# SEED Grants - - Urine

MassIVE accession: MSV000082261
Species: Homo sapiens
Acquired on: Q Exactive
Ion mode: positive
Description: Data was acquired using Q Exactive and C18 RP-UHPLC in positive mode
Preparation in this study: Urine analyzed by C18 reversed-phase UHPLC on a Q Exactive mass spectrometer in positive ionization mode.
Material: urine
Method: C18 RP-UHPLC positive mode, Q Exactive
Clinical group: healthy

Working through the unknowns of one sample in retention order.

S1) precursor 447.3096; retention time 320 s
strong (>30%): 109.1012 [C8H13+] 133.0648 [C9H9O+] 189.1635 [C14H21+] 393.2789 [C27H37O2+] 411.2894 [C27H39O3+]
medium (5-30%): 81.0700 [C6H9+] 107.0856 [C8H11+] 114.0664 230.9566 347.1443
Which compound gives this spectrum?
Ion formula probably C27H43O5+. (p = 0.84).
Ranked candidates for C27H42O5 [M+H]+: hyousterone A, CC(CCCC(C)(C)O)C1CCC2(O)C3=CC(=O)C4=CC(O)C(O)CC4(C)C3CCC12C (16%) | none of these (84%)

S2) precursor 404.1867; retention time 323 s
strong (>30%): 186.0196 [C5H9NNaO3S+] 219.1745 [C15H23O+] 404.1866 [C20H31NNaO4S+ (precursor)]
medium (5-30%): 162.9880 220.2038 [C13H27NNa+] 258.1594 394.3351
What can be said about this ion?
Ion formula probably C20H31NNaO4S+. (p = 0.68).
Ranked candidates for C20H31NO4S [M+Na]+: CC(=O)NC(CSCc1cc(C(C)(C)C)c(O)c(C(C)(C)C)c1)C(=O)O (42%) | none of these (58%)

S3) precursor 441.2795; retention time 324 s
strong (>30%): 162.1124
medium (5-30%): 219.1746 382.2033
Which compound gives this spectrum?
Fragments with one fitting formula: 162.1124 C7H16NO3+. Ranked ion formulas (unconfirmed): C19H41N2O9+ (66% of fragment height). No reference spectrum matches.
